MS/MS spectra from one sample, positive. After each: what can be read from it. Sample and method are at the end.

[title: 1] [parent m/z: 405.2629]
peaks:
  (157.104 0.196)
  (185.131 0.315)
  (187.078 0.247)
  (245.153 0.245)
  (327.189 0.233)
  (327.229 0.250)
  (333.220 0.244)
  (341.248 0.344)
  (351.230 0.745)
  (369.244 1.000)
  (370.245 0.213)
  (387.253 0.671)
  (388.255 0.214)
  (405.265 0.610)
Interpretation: Composition C24H37O5+; not identified further. tR 4.4 min.

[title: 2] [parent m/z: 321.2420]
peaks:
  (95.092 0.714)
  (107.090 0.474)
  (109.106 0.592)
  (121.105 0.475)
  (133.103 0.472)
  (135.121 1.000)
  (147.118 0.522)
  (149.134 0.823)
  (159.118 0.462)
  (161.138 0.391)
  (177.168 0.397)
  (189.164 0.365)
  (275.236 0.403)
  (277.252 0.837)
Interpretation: Composition C20H33O3+; not identified further. This scan alone may not settle the call. Some main peaks are unassigned, so the spectrum may be mixed. tR 4.4 min.

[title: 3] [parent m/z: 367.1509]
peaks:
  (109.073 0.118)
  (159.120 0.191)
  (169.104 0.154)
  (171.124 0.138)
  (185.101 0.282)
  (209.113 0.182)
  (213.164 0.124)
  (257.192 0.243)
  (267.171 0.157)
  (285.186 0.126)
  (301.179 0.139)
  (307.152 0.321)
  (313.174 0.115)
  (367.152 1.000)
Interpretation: Best ion formula, uncertain: C20H24NaO5+. Another ion of the same compound would help confirm this. Some main peaks are unassigned, so the spectrum may be mixed. tR 4.5 min.

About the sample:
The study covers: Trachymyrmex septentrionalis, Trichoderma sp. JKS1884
MS platform: maXis
Material: fungus garden
Extract: dichloromethane:methanol 2:1
Time: day 4
Treatment: untreated (dry)
Data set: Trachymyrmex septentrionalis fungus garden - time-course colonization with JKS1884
